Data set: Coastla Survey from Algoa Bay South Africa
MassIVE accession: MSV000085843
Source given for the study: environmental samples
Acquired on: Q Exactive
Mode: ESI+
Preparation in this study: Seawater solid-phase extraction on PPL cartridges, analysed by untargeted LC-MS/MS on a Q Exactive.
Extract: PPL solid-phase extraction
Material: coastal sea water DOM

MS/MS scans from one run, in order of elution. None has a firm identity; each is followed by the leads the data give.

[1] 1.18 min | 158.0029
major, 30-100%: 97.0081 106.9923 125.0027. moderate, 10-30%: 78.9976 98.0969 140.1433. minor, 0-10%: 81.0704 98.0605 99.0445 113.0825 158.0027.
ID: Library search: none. Formula: undetermined.

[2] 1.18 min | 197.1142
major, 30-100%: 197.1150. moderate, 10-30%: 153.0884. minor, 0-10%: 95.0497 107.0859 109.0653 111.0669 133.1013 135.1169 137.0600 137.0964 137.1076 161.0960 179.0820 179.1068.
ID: Tentative composition C7H13N6O+. This scan alone may not settle the call.

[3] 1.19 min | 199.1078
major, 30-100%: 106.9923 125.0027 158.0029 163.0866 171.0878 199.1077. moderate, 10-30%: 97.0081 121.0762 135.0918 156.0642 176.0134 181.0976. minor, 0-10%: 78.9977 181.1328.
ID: Tentative composition C9H15N2O3+.

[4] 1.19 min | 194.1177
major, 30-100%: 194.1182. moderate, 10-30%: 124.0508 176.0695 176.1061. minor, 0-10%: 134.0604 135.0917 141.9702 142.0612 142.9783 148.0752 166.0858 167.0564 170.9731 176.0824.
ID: Ion C11H16NO2+, likely [M+H]+ of C11H15NO2; structure open.

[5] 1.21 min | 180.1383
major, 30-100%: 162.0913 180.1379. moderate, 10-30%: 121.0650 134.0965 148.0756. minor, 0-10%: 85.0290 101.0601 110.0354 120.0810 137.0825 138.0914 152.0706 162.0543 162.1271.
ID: The ion is C11H18NO+.

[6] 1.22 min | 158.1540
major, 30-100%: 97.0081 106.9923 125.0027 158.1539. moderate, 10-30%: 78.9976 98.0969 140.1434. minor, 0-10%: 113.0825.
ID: Ion C9H20NO+, likely [M+H]+ of C9H19NO; structure open. Much of the strong signal is not assigned to this ion.

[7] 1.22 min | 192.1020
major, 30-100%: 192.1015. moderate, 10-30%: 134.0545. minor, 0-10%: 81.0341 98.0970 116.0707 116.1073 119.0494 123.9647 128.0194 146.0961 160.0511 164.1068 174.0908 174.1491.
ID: Tentative composition C11H14NO2+.

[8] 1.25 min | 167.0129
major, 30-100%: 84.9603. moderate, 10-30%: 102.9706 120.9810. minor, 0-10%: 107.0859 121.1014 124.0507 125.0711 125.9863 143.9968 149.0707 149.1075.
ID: Likely inorganic or metal-containing ion. This scan alone may not settle the call. Estimated probability 0.78.

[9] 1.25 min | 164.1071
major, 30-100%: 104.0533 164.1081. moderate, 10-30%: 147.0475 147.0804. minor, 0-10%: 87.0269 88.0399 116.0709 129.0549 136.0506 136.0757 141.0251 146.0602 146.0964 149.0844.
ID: Ion C10H14NO+, likely [M+H]+ of C10H13NO; structure open.

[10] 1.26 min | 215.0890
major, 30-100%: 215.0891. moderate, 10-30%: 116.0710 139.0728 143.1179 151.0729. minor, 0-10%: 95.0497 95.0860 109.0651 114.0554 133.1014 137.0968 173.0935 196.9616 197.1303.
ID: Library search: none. Formula: undetermined. Losses from the precursor: CH2O2 + H2O to 151.0729.

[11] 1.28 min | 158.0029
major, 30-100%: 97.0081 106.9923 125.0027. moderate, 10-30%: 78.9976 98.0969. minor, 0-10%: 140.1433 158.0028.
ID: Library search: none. Formula: undetermined.

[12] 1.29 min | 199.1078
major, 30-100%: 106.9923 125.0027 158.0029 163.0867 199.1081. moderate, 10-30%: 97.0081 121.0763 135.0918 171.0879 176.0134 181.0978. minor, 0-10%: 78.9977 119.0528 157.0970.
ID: Tentative composition C9H15N2O3+.

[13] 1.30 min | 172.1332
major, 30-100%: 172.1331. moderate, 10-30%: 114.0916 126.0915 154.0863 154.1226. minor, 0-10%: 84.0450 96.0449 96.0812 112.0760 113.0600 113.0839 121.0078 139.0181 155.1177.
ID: Ion C9H18NO2+, likely [M+H]+ of C9H17NO2; structure open. Estimated probability 0.82.
Annotated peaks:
- 172.1331 C9H18NO2+ precursor
- 154.1226 C9H16NO+
- 126.0915 C7H12NO+
- 114.0916 C6H12NO+
- 113.0600 C6H9O2+
- 112.0760 C6H10NO+
- 96.0812 C6H10N+
- 84.0450 C4H6NO+

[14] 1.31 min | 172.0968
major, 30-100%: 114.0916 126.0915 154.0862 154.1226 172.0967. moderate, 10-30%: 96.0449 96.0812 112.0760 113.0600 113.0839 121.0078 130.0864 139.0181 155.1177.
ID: Ion C8H14NO3+, likely [M+H]+ of C8H13NO3; structure open. Estimated probability 0.82.
Annotated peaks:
- 172.0967 C8H14NO3+ precursor
- 154.0862 C8H12NO2+
- 130.0864 C6H12NO2+
- 126.0915 C7H12NO+
- 114.0916 C6H12NO+
- 113.0600 C6H9O2+
- 112.0760 C6H10NO+
- 96.0812 C6H10N+
- 96.0449 C5H6NO+

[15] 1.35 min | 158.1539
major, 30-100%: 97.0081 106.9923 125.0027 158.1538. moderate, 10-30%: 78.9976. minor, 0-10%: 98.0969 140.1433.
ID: Tentative composition C9H20NO+. Much of the strong signal is not assigned to this ion.

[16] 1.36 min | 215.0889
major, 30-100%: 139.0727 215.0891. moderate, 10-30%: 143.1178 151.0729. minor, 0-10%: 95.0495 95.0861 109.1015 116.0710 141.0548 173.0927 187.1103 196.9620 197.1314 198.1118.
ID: Ion C8H16NaO5+, likely [M+Na]+ of C8H16O5; structure open. This scan alone may not settle the call. Estimated probability 0.76.
Annotated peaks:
- 215.0891 C8H16NaO5+ precursor
- 151.0729 C7H12NaO2+
- 141.0548 C7H9O3+
- 139.0727 C6H12NaO2+
- 95.0861 C7H11+
- 95.0495 C6H7O+

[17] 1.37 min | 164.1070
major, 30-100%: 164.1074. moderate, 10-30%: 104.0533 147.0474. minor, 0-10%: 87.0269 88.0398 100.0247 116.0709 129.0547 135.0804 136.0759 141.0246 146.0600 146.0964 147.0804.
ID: Ion C10H14NO+, likely [M+H]+ of C10H13NO; structure open.

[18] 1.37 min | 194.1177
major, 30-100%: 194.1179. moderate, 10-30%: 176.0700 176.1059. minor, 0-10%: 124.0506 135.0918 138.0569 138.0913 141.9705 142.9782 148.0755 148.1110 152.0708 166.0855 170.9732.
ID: Ion C11H16NO2+, likely [M+H]+ of C11H15NO2; structure open.

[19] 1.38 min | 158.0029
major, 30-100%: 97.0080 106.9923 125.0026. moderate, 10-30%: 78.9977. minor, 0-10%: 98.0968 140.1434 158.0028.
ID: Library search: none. Formula: undetermined.

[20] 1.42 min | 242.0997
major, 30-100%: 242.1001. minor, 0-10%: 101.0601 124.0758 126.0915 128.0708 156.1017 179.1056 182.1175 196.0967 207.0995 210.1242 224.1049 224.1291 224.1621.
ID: Ion C9H17NNaO5+, likely [M+Na]+ of C9H17NO5; structure open. Class: Organooxygen compounds. This ion alone may not settle the call. Estimated probability 0.92.
Annotated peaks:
- 242.1001 C9H17NNaO5+ precursor
- 156.1017 C8H14NO2+
- 128.0708 C6H10NO2+
- 126.0915 C7H12NO+
- 124.0758 C7H10NO+
- 101.0601 C5H9O2+

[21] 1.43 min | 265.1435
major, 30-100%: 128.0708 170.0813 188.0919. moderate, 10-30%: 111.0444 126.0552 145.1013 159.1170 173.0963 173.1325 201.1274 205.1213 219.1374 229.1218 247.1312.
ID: Ion C15H21O4+, likely [M+H]+ of C15H20O4; structure open.

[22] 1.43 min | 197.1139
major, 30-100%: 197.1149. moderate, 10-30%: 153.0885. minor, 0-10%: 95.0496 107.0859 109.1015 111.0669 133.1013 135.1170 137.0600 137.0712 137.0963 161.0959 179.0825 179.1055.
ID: Tentative composition C7H13N6O+. This scan alone may not settle the call.

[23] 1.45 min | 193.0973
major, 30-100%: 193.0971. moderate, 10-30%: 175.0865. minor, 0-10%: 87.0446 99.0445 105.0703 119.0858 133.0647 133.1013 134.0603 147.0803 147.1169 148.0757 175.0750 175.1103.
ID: Tentative composition C10H13N2O2+. Estimated probability 0.72.
Annotated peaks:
- 193.0971 C10H13N2O2+ precursor
- 175.0865 C10H11N2O+
- 148.0757 C9H10NO+
- 134.0603 C8H8NO+
- 133.0647 C9H9O+
- 119.0858 C9H11+
- 105.0703 C8H9+
- 99.0445 C5H7O2+
- 87.0446 C4H7O2+

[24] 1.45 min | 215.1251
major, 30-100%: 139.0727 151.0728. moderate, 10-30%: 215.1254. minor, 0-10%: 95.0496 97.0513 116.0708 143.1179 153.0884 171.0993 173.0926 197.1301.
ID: [M+H]+ of C7H14N6O2; a weak lead is 2-N,4-N-bis(methoxymethyl)-1,3,5-triazine-2,4,6-triamine, COCNc1nc(N)nc(NCOC)n1 or something close to it. Estimated probability 0.50.
Chance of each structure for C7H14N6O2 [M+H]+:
- 2-N,2-N-bis(methoxymethyl)-1,3,5-triazine-2,4,6-triamine, COCN(COC)c1nc(N)nc(N)n1 0.30
- 2-N,4-N-bis(methoxymethyl)-1,3,5-triazine-2,4,6-triamine, COCNc1nc(N)nc(NCOC)n1 0.30
- other 0.40

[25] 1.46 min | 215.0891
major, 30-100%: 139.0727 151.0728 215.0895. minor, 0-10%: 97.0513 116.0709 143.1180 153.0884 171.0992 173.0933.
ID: Ion C8H16NaO5+, likely [M+Na]+ of C8H16O5; structure open. Estimated probability 0.82.
Annotated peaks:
- 215.0895 C8H16NaO5+ precursor
- 153.0884 C7H14NaO2+
- 151.0728 C7H12NaO2+
- 139.0727 C6H12NaO2+

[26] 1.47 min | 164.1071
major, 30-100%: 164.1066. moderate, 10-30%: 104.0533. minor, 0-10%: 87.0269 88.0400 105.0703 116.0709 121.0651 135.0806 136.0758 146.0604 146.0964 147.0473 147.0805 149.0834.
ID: Ion C10H14NO+, likely [M+H]+ of C10H13NO; structure open.

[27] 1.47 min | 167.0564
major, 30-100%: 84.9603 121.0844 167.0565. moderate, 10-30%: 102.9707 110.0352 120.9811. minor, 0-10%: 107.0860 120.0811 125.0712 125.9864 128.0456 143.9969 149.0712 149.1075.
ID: Tentative composition C6H7N4O2+. Much of the strong signal is not assigned to this ion.

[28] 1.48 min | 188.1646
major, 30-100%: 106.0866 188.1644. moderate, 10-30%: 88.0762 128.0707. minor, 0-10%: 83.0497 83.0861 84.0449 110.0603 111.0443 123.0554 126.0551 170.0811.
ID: Tentatively Cyclohexyldiethanolamine, OCCN(CCO)C1CCCCC1 (C10H21NO2, [M+H]+). Class: Organonitrogen compounds. Estimated probability 0.68.
Annotated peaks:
- 188.1644 C10H22NO2+ precursor
- 106.0866 C4H12NO2+
- 88.0762 C4H10NO+
- 84.0449 C4H6NO+
- 83.0861 C6H11+
- 83.0497 C5H7O+
Chance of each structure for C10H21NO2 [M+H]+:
- Cyclohexyldiethanolamine, OCCN(CCO)C1CCCCC1 0.68
- other 0.32

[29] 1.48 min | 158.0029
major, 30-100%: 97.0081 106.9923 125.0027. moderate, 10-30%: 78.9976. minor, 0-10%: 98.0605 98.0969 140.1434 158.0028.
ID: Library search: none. Formula: undetermined.
